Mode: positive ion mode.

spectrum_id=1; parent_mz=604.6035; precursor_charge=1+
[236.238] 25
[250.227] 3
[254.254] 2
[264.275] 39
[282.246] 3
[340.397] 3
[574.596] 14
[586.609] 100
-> Composition C40H78NO2+; not identified further. A better scan would help confirm this. Much of the strong signal is not assigned to this ion. Eluted at 1482 s.

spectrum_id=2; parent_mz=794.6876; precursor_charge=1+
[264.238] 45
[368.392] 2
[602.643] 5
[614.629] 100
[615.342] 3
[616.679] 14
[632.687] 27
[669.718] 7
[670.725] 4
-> Composition C48H92NO7+; not identified further. A better scan would help confirm this. Eluted at 1479 s.

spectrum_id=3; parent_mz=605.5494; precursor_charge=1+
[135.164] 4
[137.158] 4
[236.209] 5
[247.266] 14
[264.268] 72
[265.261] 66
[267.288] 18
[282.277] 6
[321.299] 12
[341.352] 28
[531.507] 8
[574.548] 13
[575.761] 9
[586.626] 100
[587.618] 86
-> Tentative composition C39H73O4+. A better scan would help confirm this. Eluted at 1465 s.

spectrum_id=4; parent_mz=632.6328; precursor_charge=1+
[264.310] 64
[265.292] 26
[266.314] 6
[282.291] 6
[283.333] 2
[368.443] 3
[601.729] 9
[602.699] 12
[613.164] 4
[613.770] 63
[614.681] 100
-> Likely inorganic or metal-containing ion. Eluted at 1471 s.

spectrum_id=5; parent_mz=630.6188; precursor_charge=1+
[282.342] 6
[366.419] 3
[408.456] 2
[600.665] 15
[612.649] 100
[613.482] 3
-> Likely inorganic or metal-containing ion. A better scan would help confirm this. Eluted at 1469 s.

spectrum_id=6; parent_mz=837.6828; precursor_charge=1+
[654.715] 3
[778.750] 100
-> Tentative composition C47H95N2NaO6P+. This ion alone may not settle the call. Much of the strong signal is not assigned to this ion. Eluted at 1469 s.

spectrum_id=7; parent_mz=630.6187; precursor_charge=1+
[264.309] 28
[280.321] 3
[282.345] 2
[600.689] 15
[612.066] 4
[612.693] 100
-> Tentative composition C42H80NO2+. A better scan would help confirm this. Much of the strong signal is not assigned to this ion. Eluted at 1478 s.

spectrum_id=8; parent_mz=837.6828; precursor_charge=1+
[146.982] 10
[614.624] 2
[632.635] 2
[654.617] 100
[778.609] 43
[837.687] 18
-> Probably SM 42:1;O2, C47H95N2O6P, as [M+Na]+. Eluted at 1469 s.
Annotated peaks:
- m/z 146.982 C2H5NaO4P+
- m/z 778.609 C44H86NNaO6P+ loss of C3H9N
- m/z 837.687 C47H95N2NaO6P+ precursor

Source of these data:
MS platform: LTQ Velos ETD
Run type: pooled QC
Method: LC-MS/MS lipidomics positive mode
Project: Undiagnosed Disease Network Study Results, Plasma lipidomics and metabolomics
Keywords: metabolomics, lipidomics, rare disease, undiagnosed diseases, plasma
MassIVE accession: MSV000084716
